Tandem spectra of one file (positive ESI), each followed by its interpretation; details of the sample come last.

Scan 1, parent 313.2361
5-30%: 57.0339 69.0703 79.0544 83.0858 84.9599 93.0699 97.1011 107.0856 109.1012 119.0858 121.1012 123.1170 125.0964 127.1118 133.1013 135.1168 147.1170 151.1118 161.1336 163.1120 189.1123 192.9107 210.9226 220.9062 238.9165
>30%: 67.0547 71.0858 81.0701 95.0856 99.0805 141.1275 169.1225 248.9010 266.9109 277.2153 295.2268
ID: Ion formula probably C18H33O4+. Estimated probability 0.72. Retention 4.8 min.
Peak assignments: 295.2268 = C18H31O3+ loss of H2O; 277.2153 = C18H29O2+ loss of 2 H2O; 189.1123 = C9H17O4+; 169.1225 = C10H17O2+; 163.1120 = C11H15O+; 161.1336 = C12H17+; 151.1118 = C10H15O+; 147.1170 = C11H15+; 141.1275 = C9H17O+; 135.1168 = C10H15+; 133.1013 = C10H13+; 127.1118 = C8H15O+; 125.0964 = C8H13O+; 123.1170 = C9H15+; 121.1012 = C9H13+; 119.0858 = C9H11+; 109.1012 = C8H13+; 107.0856 = C8H11+; 99.0805 = C6H11O+; 97.1011 = C7H13+; 95.0856 = C7H11+; 93.0699 = C7H9+; 83.0858 = C6H11+; 81.0701 = C6H9+; 79.0544 = C6H7+; 71.0858 = C5H11+; 69.0703 = C5H9+; 67.0547 = C5H7+; 57.0339 = C3H5O+
Candidates for C18H32O4 [M+H]+, with the chance of each: CCCCCC(=O)CCCC(=O)CCCCCCCC(=O)O (in silico), p=0.09; not listed, p=0.91

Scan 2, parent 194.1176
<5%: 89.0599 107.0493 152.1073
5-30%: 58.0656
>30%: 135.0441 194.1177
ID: [M]+ of C11H16NO2; best candidate, uncertain: (4-carboxyphenyl)methyl-trimethylazanium, C[N+](C)(C)Cc1ccc(C(=O)O)cc1. Estimated probability 0.58. Retention 4.7 min.
Peak assignments: 194.1177 = C11H16NO2+ (precursor); 152.1073 = C9H14NO+ loss of C2H2O; 135.0441 = C8H7O2+ loss of C3H9N; 107.0493 = C7H7O+ loss of C4H9NO; 58.0656 = C3H8N+
Candidates for C11H16NO2 [M]+, with the chance of each: (4-carboxyphenyl)methyl-trimethylazanium, C[N+](C)(C)Cc1ccc(C(=O)O)cc1, p=0.58; (3-carboxyphenyl)methyl-trimethylazanium, C[N+](C)(C)Cc1cccc(C(=O)O)c1, p=0.06; not listed, p=0.36

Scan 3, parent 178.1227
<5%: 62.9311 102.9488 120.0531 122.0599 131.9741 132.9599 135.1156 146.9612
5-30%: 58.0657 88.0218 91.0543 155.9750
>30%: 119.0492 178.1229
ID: Ion formula C11H16NO+; adduct and structure open. This scan alone may not settle the call. Estimated probability 0.98. Retention 4.8 min.
Peak assignments: 178.1229 = C11H16NO+ (precursor); 122.0599 = C7H8NO+ loss of C4H8; 119.0492 = C8H7O+ loss of C3H9N; 91.0543 = C7H7+ loss of C4H9NO; 58.0657 = C3H8N+
Candidates for C11H16NO [M]+, with the chance of each: trimethyl(phenacyl)azanium, C[N+](C)(C)CC(=O)c1ccccc1, p=0.20; (3-formylphenyl)methyl-trimethylazanium, C[N+](C)(C)Cc1cccc(C=O)c1, p=0.16; (2-formylphenyl)methyl-trimethylazanium, C[N+](C)(C)Cc1ccccc1C=O, p=0.15; (4-formylphenyl)methyl-trimethylazanium, C[N+](C)(C)Cc1ccc(C=O)cc1, p=0.03; not listed, p=0.46

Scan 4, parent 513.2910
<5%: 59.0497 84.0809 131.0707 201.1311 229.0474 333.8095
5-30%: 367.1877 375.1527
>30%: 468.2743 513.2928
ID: Ion formula probably C27H42N2NaO6+. This ion alone may not settle the call. Estimated probability 0.69. Retention 4.6 min.
Peak assignments: 513.2928 = C27H42N2NaO6+ (precursor); 468.2743 = C26H39NNaO5+ loss of CH3NO; 375.1527 = C17H24N2NaO6+; 229.0474 = C11H10NaO4+; 131.0707 = C6H11O3+; 84.0809 = C5H10N+; 59.0497 = C3H7O+

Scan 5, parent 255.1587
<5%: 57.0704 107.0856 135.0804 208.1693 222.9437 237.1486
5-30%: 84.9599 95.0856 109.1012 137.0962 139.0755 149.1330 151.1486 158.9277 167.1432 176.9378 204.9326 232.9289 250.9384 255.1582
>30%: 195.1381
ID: Ion C14H23O4+, likely [M+H]+ of C14H22O4; structure open. Estimated probability 0.89. Retention 4.8 min.
Peak assignments: 255.1582 = C14H23O4+ (precursor); 195.1381 = C12H19O2+ loss of C2H4O2; 167.1432 = C11H19O+ loss of C3H4O3; 151.1486 = C11H19+; 149.1330 = C11H17+; 139.0755 = C8H11O2+; 137.0962 = C9H13O+; 109.1012 = C8H13+; 107.0856 = C8H11+; 95.0856 = C7H11+

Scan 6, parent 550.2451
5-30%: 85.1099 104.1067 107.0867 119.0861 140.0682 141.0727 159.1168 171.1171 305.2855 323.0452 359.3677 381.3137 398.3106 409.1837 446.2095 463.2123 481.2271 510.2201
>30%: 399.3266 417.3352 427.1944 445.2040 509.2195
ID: Low-mass fragments fit 171.1171 C13H15+, 159.1168 C12H15+, 119.0861 C9H11+, 104.1067 C5H14NO+. Retention 4.6 min.

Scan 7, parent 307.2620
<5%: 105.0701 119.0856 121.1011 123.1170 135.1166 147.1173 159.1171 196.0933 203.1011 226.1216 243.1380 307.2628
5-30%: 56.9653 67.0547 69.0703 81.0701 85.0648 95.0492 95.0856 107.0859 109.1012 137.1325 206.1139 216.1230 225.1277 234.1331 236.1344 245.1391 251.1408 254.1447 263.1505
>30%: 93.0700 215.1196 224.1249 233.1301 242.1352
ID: Ion formula probably C20H35O2+. Much of the strong signal is not assigned to this ion. Retention 4.7 min.

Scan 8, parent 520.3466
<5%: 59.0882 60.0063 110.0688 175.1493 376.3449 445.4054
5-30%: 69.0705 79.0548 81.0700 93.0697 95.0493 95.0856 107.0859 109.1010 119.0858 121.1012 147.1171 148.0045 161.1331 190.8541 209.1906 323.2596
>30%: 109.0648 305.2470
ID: Ion formula probably C24H51NNaO9+. This ion alone may not settle the call. Estimated probability 0.81. Retention 4.7 min.
Peak assignments: 209.1906 = C14H25O+; 161.1331 = C12H17+; 147.1171 = C11H15+; 121.1012 = C9H13+; 119.0858 = C9H11+; 109.1010 = C8H13+; 109.0648 = C7H9O+; 107.0859 = C8H11+; 95.0856 = C7H11+; 95.0493 = C6H7O+; 93.0697 = C7H9+; 81.0700 = C6H9+; 79.0548 = C6H7+; 69.0705 = C5H9+

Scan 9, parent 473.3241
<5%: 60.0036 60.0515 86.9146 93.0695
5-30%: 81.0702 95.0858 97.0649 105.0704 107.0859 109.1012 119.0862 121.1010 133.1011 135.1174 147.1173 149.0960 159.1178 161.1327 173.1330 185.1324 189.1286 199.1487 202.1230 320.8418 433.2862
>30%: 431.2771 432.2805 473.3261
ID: Ion formula probably C27H46NaO5+. Estimated probability 0.54. Retention 4.7 min.
Peak assignments: 473.3261 = C27H46NaO5+ (precursor); 431.2771 = C24H40NaO5+ loss of C3H6; 199.1487 = C15H19+; 185.1324 = C14H17+; 173.1330 = C13H17+; 161.1327 = C12H17+; 159.1178 = C12H15+; 149.0960 = C10H13O+; 147.1173 = C11H15+; 135.1174 = C10H15+; 133.1011 = C10H13+; 121.1010 = C9H13+; 119.0862 = C9H11+; 109.1012 = C8H13+; 107.0859 = C8H11+; 105.0704 = C8H9+; 97.0649 = C6H9O+; 95.0858 = C7H11+; 93.0695 = C7H9+; 81.0702 = C6H9+
Candidates for C27H46O5 [M+Na]+, with the chance of each: CC(C)OC(=O)CCC(C)C1CCC2C3C(O)C(O)C4CC(O)CCC4(C)C3CCC12C, p=0.30; CCCOC(=O)CCC(C)C1CCC2C3C(O)CC4CC(O)CCC4(C)C3CC(O)C12C, p=0.04; CC(C)OC1CC2CC(O)CCC2(C)C2CC(O)C3(C)C(C(C)CCC(=O)O)CCC3C12, p=0.03; CC(C)OC(=O)CCC(C)C1CCC2C3C(O)CC4CC(O)CCC4(C)C3CC(O)C12C, p=0.03; not listed, p=0.60

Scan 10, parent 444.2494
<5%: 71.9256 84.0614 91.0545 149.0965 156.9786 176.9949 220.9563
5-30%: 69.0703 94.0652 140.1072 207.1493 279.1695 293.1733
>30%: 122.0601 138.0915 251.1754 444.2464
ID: Ranked ion formulas (unconfirmed): C24H34N3O5+ 0.68. Top candidate: [M+H]+ of C24H33N3O5. Under C24H34N3O5+: assigned ions: 279.1695 C15H23N2O3+, 251.1754 C14H23N2O2+, 207.1493 C12H19N2O+, 149.0965 C10H13O+, 140.1072 C8H14NO+, 138.0915 C8H12NO+, 122.0601 C7H8NO+, 94.0652 C6H8N+, 91.0545 C7H7+, 69.0703 C5H9+. Retention 4.7 min.

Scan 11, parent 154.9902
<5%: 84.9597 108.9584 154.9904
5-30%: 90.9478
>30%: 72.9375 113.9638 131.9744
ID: Likely inorganic or metal-containing ion. Estimated probability 0.80. Retention 4.8 min.

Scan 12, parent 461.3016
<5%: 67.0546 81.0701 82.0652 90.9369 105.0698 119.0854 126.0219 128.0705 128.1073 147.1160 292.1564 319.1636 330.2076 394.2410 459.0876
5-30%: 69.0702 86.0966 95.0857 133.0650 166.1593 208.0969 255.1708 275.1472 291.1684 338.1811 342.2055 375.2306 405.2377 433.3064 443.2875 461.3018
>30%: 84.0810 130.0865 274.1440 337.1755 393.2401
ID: Ion C26H41N2O5+, likely [M+H]+ of C26H40N2O5; structure open. Estimated probability 0.89. Retention 4.7 min.
Peak assignments: 461.3018 = C26H41N2O5+ (precursor); 433.3064 = C25H41N2O4+ loss of CO; 405.2377 = C22H33N2O5+ loss of C4H8; 393.2401 = C21H33N2O5+ loss of C5H8; 342.2055 = C21H28NO3+; 337.1755 = C17H25N2O5+; 274.1440 = C16H20NO3+; 255.1708 = C13H23N2O3+; 208.0969 = C11H14NO3+; 166.1593 = C11H20N+; 133.0650 = C9H9O+; 130.0865 = C6H12NO2+; 128.0705 = C6H10NO2+; 105.0698 = C8H9+; 95.0857 = C7H11+; 86.0966 = C5H12N+; 84.0810 = C5H10N+; 82.0652 = C5H8N+; 81.0701 = C6H9+; 69.0702 = C5H9+; 67.0546 = C5H7+

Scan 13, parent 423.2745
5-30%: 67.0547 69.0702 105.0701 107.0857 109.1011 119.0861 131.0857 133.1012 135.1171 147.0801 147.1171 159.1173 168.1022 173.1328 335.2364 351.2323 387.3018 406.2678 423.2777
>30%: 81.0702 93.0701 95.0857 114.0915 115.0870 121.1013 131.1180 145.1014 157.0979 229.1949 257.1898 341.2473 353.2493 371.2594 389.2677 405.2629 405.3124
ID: Ion C24H39O6+, likely [M+H]+ of C24H38O6; structure open. This scan alone may not settle the call. Estimated probability 0.89. Retention 4.8 min.
Peak assignments: 423.2777 = C24H39O6+ (precursor); 405.2629 = C24H37O5+ loss of H2O; 351.2323 = C24H31O2+ loss of H8O4; 341.2473 = C23H33O2+ loss of CH6O4; 257.1898 = C18H25O+; 229.1949 = C17H25+; 173.1328 = C13H17+; 159.1173 = C12H15+; 147.1171 = C11H15+; 147.0801 = C10H11O+; 145.1014 = C11H13+; 135.1171 = C10H15+; 133.1012 = C10H13+; 131.0857 = C10H11+; 121.1013 = C9H13+; 119.0861 = C9H11+; 109.1011 = C8H13+; 107.0857 = C8H11+; 105.0701 = C8H9+; 95.0857 = C7H11+; 93.0701 = C7H9+; 81.0702 = C6H9+; 69.0702 = C5H9+; 67.0547 = C5H7+

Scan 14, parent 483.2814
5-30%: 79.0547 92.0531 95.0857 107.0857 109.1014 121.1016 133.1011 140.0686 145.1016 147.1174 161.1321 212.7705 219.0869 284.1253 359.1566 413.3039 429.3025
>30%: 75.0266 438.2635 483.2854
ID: Ion C26H40N2NaO5+, likely [M+Na]+ of C26H40N2O5; structure open. This ion alone may not settle the call. Estimated probability 0.80. Retention 4.7 min.
Peak assignments: 483.2854 = C26H40N2NaO5+ (precursor); 438.2635 = C25H37NNaO4+ loss of CH3NO; 359.1566 = C17H24N2NaO5+; 284.1253 = C15H19NNaO3+; 219.0869 = C10H14NNaO3+•; 161.1321 = C12H17+; 147.1174 = C11H15+; 145.1016 = C11H13+; 140.0686 = C5H11NNaO2+; 133.1011 = C10H13+; 121.1016 = C9H13+; 109.1014 = C8H13+; 107.0857 = C8H11+; 95.0857 = C7H11+; 79.0547 = C6H7+

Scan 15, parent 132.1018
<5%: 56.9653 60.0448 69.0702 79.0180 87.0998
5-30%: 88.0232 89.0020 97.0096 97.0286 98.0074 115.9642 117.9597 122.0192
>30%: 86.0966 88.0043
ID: Ion C6H14NO2+, likely [M+H]+ of C6H13NO2; structure open. Much of the strong signal is not assigned to this ion. Retention 4.7 min.

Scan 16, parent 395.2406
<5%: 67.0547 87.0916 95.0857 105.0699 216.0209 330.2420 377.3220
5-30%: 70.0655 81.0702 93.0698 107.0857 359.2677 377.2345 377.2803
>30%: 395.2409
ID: Low-mass fragments fit 107.0857 C8H11+, 105.0699 C8H9+, 95.0857 C7H11+, 93.0698 C7H9+, 87.0916 C4H11N2+, 81.0702 C6H9+, 70.0655 C4H8N+, 67.0547 C5H7+. Commonly read as 70.0655 (proline immonium), though other structures fit. Retention 4.7 min.
